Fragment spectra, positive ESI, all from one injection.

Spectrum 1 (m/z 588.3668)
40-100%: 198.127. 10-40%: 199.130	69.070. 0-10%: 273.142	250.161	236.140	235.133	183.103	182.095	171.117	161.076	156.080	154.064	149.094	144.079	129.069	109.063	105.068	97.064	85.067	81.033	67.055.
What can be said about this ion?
Peaks explained: 198.127 C14H16N+, 182.095 C13H12N+, 69.070 C5H9+. Tentative composition C37H50NO5+. Observed at 858 s.
Ranked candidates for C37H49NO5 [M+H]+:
  terpendole L, CC(C)=CCc1cccc2[nH]c3c(c12)CC1CCC2(O)C45OC4C4OC(C=C(C)C)OC(C)(C)C4OC5CCC2(C)C31C, p=38%
  Tolypocladin L, CC(C)=CCc1ccc2c3c([nH]c2c1)C1(C)C(CCC2(O)C45OC4C4OC(C=C(C)C)OC(C)(C)C4OC5CCC12C)C3, p=16%
  not listed, p=46%

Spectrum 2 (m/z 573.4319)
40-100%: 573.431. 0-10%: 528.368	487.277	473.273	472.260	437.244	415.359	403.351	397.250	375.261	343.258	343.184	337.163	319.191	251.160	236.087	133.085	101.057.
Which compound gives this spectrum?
The ion is C30H62NaO8+. This ion alone may not settle the call. Observed at 861 s.

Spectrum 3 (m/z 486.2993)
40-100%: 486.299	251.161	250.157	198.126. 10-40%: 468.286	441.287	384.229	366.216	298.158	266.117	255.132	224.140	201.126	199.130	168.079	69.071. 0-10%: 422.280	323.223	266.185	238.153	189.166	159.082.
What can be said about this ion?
Candidate ion formulas, none certain: C24H44N3O5S+, score 0.38. Observed at 862 s.

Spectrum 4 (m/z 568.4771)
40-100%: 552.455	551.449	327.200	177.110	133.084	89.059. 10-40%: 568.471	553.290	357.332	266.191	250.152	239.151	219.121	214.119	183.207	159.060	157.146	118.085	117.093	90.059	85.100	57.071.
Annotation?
Fragment formulas: 551.449 C30H63O8+, 327.200 C14H31O8+. Tentatively CCCCCCCCCCCCCCCCOCCOCCOCCOCCOCCOCCOCCO or a related isomer (C30H62O8, [M+NH4]+). Observed at 870 s.

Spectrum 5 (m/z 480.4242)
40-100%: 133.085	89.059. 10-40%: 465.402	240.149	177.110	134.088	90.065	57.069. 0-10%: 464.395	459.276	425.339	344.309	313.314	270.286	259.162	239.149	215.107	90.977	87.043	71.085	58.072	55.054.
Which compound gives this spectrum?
Peaks explained: 464.395 C25H54NO6+, 239.149 C10H23O6+, 71.085 C5H11+, 57.069 C4H9+. Tentative composition C26H58NO6+. Observed at 871 s.
Ranked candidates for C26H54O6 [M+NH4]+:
  2-[2-[2-[2-(2-hexadecoxyethoxy)ethoxy]ethoxy]ethoxy]ethanol, CCCCCCCCCCCCCCCCOCCOCCOCCOCCOCCO, p=15%
  not listed, p=85%

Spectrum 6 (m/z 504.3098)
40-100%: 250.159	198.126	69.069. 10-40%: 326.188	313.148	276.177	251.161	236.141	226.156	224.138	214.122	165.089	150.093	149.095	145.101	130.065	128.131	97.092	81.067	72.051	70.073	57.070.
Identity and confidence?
Fragments with one fitting formula: 145.101 C11H13+, 130.065 C9H8N+, 69.069 C5H9+, 57.070 C4H9+. Often a marker: 130.065 (indole methylene); isomers are possible. Observed at 873 s.

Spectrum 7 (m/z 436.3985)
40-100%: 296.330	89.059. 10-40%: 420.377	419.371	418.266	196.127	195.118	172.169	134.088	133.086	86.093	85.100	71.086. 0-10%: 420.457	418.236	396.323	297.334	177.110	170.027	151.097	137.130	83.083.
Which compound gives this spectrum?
Main product ions: 419.371 C24H51O5+, 172.169 C10H22NO+, 85.100 C6H13+, 71.086 C5H11+. Tentatively 2-[2-[2-(2-hexadecoxyethoxy)ethoxy]ethoxy]ethanol, CCCCCCCCCCCCCCCCOCCOCCOCCOCCO or a related isomer (C24H50O5, [M+NH4]+). Observed at 874 s.
Ranked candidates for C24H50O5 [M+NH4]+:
  2-[2-[2-(2-hexadecoxyethoxy)ethoxy]ethoxy]ethanol, CCCCCCCCCCCCCCCCOCCOCCOCCOCCO, p=69%
  not listed, p=31%

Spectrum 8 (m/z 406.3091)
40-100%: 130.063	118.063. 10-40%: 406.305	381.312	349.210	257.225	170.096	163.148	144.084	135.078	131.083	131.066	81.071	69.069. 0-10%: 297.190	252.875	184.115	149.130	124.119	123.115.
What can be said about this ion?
Fragments with one fitting formula: 170.096 C12H12N+, 163.148 C12H19+, 69.069 C5H9+. Observed at 878 s.

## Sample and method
The study covers: Tolypocladium inflatum, Tolypocladium geodes, Tolypocladium cylindrosporum, Tolypocladium tundrense
Mass spectrometer: 6545 Q-TOF LC/MS
Preparation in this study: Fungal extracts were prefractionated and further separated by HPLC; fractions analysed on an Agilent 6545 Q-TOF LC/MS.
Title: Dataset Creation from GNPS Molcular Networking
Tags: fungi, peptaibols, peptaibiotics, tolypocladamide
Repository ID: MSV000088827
